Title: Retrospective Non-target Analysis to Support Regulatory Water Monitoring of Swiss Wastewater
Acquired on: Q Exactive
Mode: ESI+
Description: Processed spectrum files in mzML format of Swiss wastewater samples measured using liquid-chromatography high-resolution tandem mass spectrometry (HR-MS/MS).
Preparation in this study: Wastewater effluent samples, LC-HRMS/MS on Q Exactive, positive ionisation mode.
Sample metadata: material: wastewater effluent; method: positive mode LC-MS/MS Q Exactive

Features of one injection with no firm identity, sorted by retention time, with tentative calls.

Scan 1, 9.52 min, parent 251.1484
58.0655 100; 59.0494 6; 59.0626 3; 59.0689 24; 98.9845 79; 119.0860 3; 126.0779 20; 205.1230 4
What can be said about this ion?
By mass alone: 59.0494 C3H7O+, 58.0655 C3H8N+.

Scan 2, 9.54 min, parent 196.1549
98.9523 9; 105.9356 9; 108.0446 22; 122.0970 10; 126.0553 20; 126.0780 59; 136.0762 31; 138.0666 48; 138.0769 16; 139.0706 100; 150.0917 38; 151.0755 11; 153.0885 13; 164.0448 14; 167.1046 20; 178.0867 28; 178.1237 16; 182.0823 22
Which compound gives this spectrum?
Tentative composition C8H22NO4+. A better scan would help confirm this.

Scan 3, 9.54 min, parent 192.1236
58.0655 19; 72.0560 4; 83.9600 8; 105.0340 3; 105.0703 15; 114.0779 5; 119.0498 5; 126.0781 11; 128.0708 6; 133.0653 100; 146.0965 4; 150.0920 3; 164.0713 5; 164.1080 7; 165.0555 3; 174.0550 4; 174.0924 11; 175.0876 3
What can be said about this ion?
Tentative composition C8H18NO4+. The call may need more than this one scan.

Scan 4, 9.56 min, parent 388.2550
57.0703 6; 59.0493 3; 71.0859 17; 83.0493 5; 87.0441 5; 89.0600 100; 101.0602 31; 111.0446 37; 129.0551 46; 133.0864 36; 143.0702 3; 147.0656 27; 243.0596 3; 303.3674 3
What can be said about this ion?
Probably not a sample metabolite as such: magnesium adduct ion, MgC18H38NO6+. (p = 0.58)

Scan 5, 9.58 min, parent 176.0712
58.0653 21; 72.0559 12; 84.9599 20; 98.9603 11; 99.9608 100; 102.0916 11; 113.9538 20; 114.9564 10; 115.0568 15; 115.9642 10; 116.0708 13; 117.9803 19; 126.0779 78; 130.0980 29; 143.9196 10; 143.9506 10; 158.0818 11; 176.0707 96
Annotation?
Tentative composition C10H10NO2+. The call may need more than this one scan.

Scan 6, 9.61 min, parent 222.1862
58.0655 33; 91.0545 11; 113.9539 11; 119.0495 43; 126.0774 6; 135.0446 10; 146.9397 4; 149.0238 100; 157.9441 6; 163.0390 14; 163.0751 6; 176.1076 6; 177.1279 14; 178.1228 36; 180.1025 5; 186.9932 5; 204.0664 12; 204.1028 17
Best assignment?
Ion C14H24NO+, likely [M+H]+ of C14H23NO; structure open.

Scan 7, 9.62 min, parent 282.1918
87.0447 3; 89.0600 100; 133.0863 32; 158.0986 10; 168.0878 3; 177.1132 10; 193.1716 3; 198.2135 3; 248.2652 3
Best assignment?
[M+NH4]+ of C12H24O6, probably 18-Crown-6, C1COCCOCCOCCOCCOCCO1. Likely class: Organooxygen compounds. (p = 0.79).
Peak formulas, by exact mass: 89.0600 = C4H9O2+ (loss of C8H19NO4); 133.0863 = C6H13O3+ (loss of C6H15NO3); 177.1132 = C8H17O4+ (loss of C4H11NO2)
Structure candidates for C12H24O6 [M+NH4]+, most likely first: 18-Crown-6, C1COCCOCCOCCOCCOCCO1 0.79; other 0.21

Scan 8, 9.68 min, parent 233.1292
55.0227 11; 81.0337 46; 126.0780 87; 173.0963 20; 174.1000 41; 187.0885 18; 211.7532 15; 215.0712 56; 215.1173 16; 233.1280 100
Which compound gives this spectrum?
By mass alone: 173.0963 C12H13O+, 81.0337 C5H5O+.

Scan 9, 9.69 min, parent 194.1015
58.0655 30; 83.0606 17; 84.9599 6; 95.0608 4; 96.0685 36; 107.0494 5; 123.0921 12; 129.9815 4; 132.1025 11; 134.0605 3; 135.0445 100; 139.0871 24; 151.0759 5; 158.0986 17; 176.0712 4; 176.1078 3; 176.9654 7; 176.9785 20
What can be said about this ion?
By mass alone: 132.1025 C6H14NO2+, 83.0606 C4H7N2+, 58.0655 C3H8N+.

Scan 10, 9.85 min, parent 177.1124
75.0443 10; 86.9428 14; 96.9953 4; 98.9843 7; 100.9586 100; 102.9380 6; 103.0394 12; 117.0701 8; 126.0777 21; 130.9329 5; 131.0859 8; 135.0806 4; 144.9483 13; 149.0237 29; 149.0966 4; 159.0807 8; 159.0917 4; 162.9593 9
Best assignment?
By mass alone: 103.0394 C4H7O3+, 75.0443 C3H7O2+.

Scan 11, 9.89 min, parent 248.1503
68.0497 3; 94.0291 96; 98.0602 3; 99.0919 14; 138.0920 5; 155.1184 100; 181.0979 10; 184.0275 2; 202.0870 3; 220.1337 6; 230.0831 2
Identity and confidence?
By mass alone: 155.1184 C8H15N2O+, 99.0919 C5H11N2+.

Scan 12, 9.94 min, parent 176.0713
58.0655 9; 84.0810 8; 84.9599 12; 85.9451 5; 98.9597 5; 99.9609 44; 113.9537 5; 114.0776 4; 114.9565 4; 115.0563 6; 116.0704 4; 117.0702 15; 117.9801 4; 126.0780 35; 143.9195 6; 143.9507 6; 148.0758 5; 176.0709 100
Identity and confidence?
Tentative composition C10H10NO2+. The call may need more than this one scan.

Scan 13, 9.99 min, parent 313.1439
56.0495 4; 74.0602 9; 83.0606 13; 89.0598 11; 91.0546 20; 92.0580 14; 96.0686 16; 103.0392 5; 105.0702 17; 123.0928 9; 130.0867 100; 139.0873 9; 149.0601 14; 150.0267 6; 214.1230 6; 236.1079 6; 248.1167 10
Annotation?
By mass alone: 139.0873 C7H11N2O+, 130.0867 C6H12NO2+, 105.0702 C8H9+, 103.0392 C4H7O3+, 91.0546 C7H7+, 89.0598 C4H9O2+, 83.0606 C4H7N2+, 74.0602 C3H8NO+. Often a marker: 91.0546 (benzyl or tropylium); isomers are possible.

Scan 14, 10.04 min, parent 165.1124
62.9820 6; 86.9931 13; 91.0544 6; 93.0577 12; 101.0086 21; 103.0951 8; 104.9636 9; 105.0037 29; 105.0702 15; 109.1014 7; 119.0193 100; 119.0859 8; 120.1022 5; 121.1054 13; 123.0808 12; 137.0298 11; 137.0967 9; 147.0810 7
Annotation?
By mass alone: 120.1022 C5H14NO2+.

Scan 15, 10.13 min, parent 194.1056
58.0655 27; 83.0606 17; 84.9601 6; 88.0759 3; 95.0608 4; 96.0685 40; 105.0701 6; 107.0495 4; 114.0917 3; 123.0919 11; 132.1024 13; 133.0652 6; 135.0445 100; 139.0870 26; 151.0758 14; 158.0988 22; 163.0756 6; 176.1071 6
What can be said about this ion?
By mass alone: 151.0758 C9H11O2+, 139.0870 C7H11N2O+, 123.0919 C7H11N2+, 83.0606 C4H7N2+, 58.0655 C3H8N+.

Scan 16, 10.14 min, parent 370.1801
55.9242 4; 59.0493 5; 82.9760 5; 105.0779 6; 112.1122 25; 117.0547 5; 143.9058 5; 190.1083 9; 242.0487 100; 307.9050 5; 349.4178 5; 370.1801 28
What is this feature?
[M+H]+ of C17H27N3O4S, probably Amisulpride, CCN1CCCC1CNC(=O)c1cc(S(=O)(=O)CC)c(N)cc1OC. Likely class: Benzene and substituted derivatives. (p = 0.88).
Peak formulas, by exact mass: 59.0493 = C3H7O+; 112.1122 = C7H14N+ (*CC1CCCN1CC); 117.0547 = C5H9O3+; 190.1083 = C8H16NO4+ (loss of C9H12N2S); 242.0487 = C10H12NO4S+ (*C(=O)c1cc(S(=O)(=O)CC)c(N)cc1OC); 370.1801 = C17H28N3O4S+ (precursor)
Structure candidates for C17H27N3O4S [M+H]+, most likely first: Amisulpride, CCN1CCCC1CNC(=O)c1cc(S(=O)(=O)CC)c(N)cc1OC 0.88; other 0.12

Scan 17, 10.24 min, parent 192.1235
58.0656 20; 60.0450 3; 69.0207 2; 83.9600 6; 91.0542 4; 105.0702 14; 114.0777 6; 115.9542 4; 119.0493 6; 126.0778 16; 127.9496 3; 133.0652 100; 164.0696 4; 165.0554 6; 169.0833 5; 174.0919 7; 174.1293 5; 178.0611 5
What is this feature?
Tentative composition C8H18NO4+. The call may need more than this one scan.

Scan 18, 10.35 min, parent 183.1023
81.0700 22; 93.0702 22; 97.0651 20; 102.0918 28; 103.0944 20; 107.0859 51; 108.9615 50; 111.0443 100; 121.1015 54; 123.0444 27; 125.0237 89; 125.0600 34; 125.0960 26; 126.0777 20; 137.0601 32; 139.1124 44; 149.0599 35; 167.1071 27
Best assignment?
Ion C10H15O3+, likely [M+H]+ of C10H14O3; structure open. (p = 0.77).
Peak formulas, by exact mass: 81.0700 = C6H9+ (loss of C4H6O3); 93.0702 = C7H9+ (loss of C3H6O3); 97.0651 = C6H9O+ (loss of C4H6O2); 107.0859 = C8H11+ (loss of C2H4O3); 111.0443 = C6H7O2+ (loss of C4H8O); 121.1015 = C9H13+ (loss of CH2O3); 123.0444 = C7H7O2+ (loss of C3H8O); 125.0237 = C6H5O3+ (loss of C4H10); 125.0600 = C7H9O2+ (loss of C3H6O); 125.0960 = C8H13O+ (loss of C2H2O2); 137.0601 = C8H9O2+ (loss of C2H6O); 139.1124 = C9H15O+ (loss of CO2); 149.0599 = C9H9O2+ (loss of CH6O)

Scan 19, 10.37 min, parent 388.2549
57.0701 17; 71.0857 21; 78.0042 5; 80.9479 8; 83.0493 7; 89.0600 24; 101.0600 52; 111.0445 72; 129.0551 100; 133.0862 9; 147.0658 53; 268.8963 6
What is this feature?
Probably not a sample metabolite as such: magnesium adduct ion, MgC18H38NO6+. (p = 0.58)

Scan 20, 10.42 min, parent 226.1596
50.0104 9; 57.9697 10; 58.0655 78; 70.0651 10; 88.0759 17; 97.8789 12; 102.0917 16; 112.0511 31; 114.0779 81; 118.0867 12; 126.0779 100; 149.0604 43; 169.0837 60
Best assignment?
By mass alone: 70.0651 C4H8N+.

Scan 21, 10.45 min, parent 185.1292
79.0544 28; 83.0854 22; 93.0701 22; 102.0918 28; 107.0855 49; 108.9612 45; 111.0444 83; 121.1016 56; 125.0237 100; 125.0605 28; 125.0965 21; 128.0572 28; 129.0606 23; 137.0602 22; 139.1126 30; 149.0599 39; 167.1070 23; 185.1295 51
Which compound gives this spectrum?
Tentative composition C9H17N2O2+. The call may need more than this one scan.

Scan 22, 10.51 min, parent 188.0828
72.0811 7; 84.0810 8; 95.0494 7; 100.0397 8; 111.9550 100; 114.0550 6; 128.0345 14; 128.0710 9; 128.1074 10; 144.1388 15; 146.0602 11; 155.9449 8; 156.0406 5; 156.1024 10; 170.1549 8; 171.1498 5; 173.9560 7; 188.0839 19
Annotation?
By mass alone: 146.0602 C9H8NO+, 128.1074 C7H14NO+, 95.0494 C6H7O+, 84.0810 C5H10N+, 72.0811 C4H10N+.

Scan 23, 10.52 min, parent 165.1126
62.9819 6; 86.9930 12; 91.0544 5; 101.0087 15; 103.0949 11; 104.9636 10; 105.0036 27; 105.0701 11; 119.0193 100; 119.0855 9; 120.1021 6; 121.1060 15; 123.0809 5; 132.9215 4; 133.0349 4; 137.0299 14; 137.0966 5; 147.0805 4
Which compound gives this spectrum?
Tentative composition C7H17O4+. The call may need more than this one scan.

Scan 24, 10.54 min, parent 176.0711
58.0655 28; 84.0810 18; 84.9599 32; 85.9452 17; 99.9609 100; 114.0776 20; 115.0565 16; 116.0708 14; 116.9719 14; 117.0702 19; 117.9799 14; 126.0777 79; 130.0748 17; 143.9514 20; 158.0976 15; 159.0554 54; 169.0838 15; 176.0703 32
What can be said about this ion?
Tentative composition C10H10NO2+. A better scan would help confirm this. Some main peaks are unassigned, so the spectrum may be mixed.

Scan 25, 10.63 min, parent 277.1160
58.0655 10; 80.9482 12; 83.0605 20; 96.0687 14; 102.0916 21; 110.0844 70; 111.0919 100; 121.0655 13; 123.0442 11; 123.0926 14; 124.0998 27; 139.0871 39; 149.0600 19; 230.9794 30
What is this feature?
By mass alone: 139.0871 C7H11N2O+, 123.0442 C7H7O2+, 121.0655 C8H9O+, 111.0919 C6H11N2+, 102.0916 C5H12NO+, 83.0605 C4H7N2+, 58.0655 C3H8N+.
